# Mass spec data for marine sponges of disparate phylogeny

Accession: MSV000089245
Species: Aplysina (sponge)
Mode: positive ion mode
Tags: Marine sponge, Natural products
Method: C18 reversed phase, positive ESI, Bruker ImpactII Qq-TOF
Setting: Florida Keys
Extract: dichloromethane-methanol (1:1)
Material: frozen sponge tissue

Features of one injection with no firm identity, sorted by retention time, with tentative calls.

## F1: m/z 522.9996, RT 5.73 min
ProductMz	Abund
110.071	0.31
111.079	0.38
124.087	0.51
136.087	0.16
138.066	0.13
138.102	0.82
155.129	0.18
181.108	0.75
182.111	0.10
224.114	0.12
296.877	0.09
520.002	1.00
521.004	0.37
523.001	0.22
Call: By mass alone: 155.129 C7H15N4+, 138.102 C7H12N3+, 138.066 C6H8N3O+, 136.087 C7H10N3+, 124.087 C6H10N3+, 110.071 C5H8N3+. No formula scored well. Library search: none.

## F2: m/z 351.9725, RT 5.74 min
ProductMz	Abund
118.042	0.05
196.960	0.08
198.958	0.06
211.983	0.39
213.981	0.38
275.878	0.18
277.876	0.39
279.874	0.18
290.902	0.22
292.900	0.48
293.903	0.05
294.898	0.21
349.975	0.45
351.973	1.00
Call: Reads as inorganic or metal-containing ion.

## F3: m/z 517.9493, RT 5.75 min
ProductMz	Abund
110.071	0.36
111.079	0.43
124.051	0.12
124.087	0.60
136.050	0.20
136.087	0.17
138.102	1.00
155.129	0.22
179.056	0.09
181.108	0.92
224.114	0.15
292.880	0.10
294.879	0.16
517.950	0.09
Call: By mass alone: 155.129 C7H15N4+, 138.102 C7H12N3+, 136.087 C7H10N3+, 124.087 C6H10N3+, 124.051 C5H6N3O+, 110.071 C5H8N3+. No formula scored well. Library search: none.

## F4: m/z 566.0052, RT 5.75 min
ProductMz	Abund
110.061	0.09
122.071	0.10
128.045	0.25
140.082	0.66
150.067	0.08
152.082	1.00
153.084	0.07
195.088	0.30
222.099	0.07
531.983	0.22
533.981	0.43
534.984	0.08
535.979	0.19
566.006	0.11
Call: By mass alone: 152.082 C7H10N3O+, 140.082 C6H10N3O+, 122.071 C6H8N3+, 110.061 C6H8NO+. No formula scored well. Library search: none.

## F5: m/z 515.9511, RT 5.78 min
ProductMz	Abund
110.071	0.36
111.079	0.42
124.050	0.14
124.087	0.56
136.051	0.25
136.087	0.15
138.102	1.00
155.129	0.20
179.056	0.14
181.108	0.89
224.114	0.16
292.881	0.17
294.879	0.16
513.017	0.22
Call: By mass alone: 155.129 C7H15N4+, 138.102 C7H12N3+, 136.087 C7H10N3+, 124.087 C6H10N3+, 124.050 C5H6N3O+, 110.071 C5H8N3+. No formula scored well. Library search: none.

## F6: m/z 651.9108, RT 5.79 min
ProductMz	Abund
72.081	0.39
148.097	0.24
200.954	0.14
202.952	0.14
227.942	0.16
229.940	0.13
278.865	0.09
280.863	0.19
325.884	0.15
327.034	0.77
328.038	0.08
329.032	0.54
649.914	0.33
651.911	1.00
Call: By mass alone: 148.097 C6H14NO3+, 72.081 C4H10N+. No formula scored well. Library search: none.

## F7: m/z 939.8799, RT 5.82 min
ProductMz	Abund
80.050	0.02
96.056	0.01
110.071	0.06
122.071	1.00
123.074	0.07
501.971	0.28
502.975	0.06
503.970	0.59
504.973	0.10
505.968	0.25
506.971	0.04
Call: By mass alone: 122.071 C6H8N3+, 110.071 C5H8N3+. No formula scored well. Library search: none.

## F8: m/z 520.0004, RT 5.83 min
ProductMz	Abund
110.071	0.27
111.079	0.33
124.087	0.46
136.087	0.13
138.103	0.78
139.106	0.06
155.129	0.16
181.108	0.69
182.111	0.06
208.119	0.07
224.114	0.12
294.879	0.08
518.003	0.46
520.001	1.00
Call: By mass alone: 155.129 C7H15N4+, 138.103 C7H12N3+, 136.087 C7H10N3+, 124.087 C6H10N3+, 110.071 C5H8N3+. No formula scored well. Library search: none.

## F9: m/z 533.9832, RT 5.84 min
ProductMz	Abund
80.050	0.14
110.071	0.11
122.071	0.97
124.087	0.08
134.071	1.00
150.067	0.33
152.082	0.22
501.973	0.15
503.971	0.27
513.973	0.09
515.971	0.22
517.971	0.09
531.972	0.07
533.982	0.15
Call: By mass alone: 152.082 C7H10N3O+, 134.071 C7H8N3+, 124.087 C6H10N3+, 122.071 C6H8N3+, 110.071 C5H8N3+, 80.050 C5H6N+. No formula scored well. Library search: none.

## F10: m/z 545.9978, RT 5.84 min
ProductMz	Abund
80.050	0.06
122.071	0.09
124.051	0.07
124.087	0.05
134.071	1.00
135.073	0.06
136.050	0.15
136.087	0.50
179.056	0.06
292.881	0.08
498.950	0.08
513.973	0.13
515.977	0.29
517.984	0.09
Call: Precursor loses CH4O to 513.973. By mass alone: 136.087 C7H10N3+, 134.071 C7H8N3+, 124.087 C6H10N3+, 124.051 C5H6N3O+, 122.071 C6H8N3+, 80.050 C5H6N+. No formula scored well. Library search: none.

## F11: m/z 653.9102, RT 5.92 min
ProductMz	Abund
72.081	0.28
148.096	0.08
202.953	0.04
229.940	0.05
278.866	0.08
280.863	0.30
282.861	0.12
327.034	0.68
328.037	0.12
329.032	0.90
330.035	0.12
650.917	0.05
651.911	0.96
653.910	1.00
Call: By mass alone: 148.096 C6H14NO3+, 72.081 C4H10N+. No formula scored well. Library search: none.

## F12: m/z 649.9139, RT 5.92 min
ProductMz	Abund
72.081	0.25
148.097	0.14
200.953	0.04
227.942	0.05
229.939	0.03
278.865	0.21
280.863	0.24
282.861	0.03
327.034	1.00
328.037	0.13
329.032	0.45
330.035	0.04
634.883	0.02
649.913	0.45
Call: By mass alone: 148.097 C6H14NO3+, 72.081 C4H10N+. No formula scored well. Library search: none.

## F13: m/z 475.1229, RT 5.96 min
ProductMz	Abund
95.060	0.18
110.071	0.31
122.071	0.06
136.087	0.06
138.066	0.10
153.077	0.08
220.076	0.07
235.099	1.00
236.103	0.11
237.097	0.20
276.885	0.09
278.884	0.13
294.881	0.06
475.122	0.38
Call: By mass alone: 153.077 C6H9N4O+, 138.066 C6H8N3O+, 136.087 C7H10N3+, 122.071 C6H8N3+, 110.071 C5H8N3+, 95.060 C5H7N2+. No formula scored well. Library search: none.

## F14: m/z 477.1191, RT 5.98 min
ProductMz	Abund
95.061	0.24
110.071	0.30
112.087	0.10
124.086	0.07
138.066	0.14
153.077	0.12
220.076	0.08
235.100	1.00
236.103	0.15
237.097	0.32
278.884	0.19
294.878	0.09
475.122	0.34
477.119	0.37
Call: By mass alone: 153.077 C6H9N4O+, 138.066 C6H8N3O+, 124.086 C6H10N3+, 112.087 C5H10N3+, 110.071 C5H8N3+, 95.061 C5H7N2+. No formula scored well. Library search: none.

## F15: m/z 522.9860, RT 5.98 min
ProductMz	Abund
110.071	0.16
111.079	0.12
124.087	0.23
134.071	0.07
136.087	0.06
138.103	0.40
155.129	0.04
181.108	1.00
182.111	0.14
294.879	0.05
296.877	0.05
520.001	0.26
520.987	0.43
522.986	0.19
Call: By mass alone: 138.103 C7H12N3+, 136.087 C7H10N3+, 134.071 C7H8N3+, 124.087 C6H10N3+, 110.071 C5H8N3+. No formula scored well. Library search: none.

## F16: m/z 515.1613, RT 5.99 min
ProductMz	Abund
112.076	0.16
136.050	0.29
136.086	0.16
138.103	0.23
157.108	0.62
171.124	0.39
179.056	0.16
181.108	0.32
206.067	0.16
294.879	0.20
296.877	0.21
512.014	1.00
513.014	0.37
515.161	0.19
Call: By mass alone: 171.124 C7H15N4O+, 157.108 C6H13N4O+, 138.103 C7H12N3+, 136.086 C7H10N3+, 112.076 C6H10NO+. No formula scored well. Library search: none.

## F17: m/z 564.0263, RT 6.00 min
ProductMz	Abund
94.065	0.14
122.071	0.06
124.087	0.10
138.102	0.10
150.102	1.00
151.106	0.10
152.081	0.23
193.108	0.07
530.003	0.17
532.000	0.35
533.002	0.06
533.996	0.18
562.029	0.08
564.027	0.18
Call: Precursor loses CH4O to 532.000. By mass alone: 152.081 C7H10N3O+, 150.102 C8H12N3+, 138.102 C7H12N3+, 124.087 C6H10N3+, 122.071 C6H8N3+, 94.065 C6H8N+. No formula scored well. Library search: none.

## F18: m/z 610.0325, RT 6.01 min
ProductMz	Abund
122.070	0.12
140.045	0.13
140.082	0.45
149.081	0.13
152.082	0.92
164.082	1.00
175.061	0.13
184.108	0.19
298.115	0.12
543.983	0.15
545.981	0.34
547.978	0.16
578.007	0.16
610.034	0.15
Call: Precursor loses CH4O to 578.007. By mass alone: 152.082 C7H10N3O+, 140.082 C6H10N3O+, 140.045 C5H6N3O2+. No formula scored well. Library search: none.

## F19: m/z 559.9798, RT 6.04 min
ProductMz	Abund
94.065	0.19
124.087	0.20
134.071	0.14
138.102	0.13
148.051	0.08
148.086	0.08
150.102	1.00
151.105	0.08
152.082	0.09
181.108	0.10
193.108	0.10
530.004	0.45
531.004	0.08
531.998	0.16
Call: By mass alone: 152.082 C7H10N3O+, 150.102 C8H12N3+, 138.102 C7H12N3+, 134.071 C7H8N3+, 124.087 C6H10N3+, 94.065 C6H8N+. No formula scored well. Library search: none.

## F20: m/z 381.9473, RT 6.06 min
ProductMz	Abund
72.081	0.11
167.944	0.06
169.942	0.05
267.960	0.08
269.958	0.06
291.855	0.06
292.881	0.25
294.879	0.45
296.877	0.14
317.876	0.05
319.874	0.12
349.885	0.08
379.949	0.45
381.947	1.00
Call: Reads as inorganic or metal-containing ion.

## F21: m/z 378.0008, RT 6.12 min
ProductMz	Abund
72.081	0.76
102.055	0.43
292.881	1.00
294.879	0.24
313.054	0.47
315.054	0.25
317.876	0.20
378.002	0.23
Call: By mass alone: 102.055 C4H8NO2+, 72.081 C4H10N+. No formula scored well. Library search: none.

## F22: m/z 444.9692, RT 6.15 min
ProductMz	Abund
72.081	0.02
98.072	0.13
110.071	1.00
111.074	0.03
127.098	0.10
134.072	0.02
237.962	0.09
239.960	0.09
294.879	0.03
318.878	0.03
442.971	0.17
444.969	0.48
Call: By mass alone: 127.098 C5H11N4+, 110.071 C5H8N3+. No formula scored well. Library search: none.

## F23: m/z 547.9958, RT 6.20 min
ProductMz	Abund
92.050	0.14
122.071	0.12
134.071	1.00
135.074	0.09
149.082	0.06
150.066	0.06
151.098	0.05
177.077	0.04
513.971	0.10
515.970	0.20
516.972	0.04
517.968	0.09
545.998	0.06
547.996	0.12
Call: Precursor loses CH4O to 515.970. By mass alone: 134.071 C7H8N3+, 122.071 C6H8N3+, 92.050 C6H6N+. No formula scored well. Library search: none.

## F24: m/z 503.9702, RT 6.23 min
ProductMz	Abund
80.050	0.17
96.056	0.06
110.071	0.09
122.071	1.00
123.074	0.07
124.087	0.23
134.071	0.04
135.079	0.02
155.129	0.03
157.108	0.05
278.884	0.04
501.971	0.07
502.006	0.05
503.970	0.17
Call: By mass alone: 157.108 C6H13N4O+, 124.087 C6H10N3+, 122.071 C6H8N3+, 110.071 C5H8N3+, 96.056 C4H6N3+, 80.050 C5H6N+. No formula scored well. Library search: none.

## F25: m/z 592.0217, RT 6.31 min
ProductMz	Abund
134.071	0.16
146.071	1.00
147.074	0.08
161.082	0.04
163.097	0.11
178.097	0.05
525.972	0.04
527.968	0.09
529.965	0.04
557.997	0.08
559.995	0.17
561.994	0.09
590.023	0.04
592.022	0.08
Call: Precursor loses CH4O to 559.995. By mass alone: 146.071 C8H8N3+, 134.071 C7H8N3+. No formula scored well. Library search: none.

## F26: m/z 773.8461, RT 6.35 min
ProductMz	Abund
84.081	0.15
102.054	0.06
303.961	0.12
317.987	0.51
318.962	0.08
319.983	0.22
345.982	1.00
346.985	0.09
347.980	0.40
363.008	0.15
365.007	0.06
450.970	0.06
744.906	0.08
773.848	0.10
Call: By mass alone: 102.054 C4H8NO2+, 84.081 C5H10N+. No formula scored well. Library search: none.

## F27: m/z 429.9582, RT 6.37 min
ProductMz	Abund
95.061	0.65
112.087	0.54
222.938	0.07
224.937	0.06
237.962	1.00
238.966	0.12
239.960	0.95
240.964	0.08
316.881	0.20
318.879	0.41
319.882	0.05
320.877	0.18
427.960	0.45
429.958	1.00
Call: Reads as inorganic or metal-containing ion.

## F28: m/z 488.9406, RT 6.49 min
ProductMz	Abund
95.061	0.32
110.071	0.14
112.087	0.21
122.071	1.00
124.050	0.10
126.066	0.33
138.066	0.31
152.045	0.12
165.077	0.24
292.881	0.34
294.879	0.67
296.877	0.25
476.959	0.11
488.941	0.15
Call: Ion C15H15Br2N4O5+, likely [M+H]+ of C15H14Br2N4O5; structure open.
Candidates for C15H14Br2N4O5 [M+H]+, with the chance of each: COC1=C(Br)C(O)C2(C=C1Br)CC(C(=O)NCC(=O)c1cnc[nH]1)=NO2 (in silico) 0.17; COc1c(Br)cc(CC(=NO)C(=O)NCC(=O)c2cnc[nH]2)c(O)c1Br (in silico) 0.04; none of these 0.79
Peaks: m/z 488.941 C15H15Br2N4O5+ precursor; m/z 296.877 C7H7Br2O3+ (C8H8N4O2 lost); m/z 292.881 C8H7Br2O2+ (C7H8N4O3 lost); m/z 165.077 C7H9N4O+; m/z 152.045 C6H6N3O2+; m/z 138.066 C6H8N3O+; m/z 126.066 C5H8N3O+; m/z 124.050 C5H6N3O+; m/z 122.071 C6H8N3+; m/z 112.087 C5H10N3+; m/z 110.071 C5H8N3+; m/z 95.061 C5H7N2+

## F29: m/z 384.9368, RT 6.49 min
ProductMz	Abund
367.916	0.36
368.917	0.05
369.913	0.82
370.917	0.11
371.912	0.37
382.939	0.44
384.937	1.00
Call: Reads as inorganic or metal-containing ion.
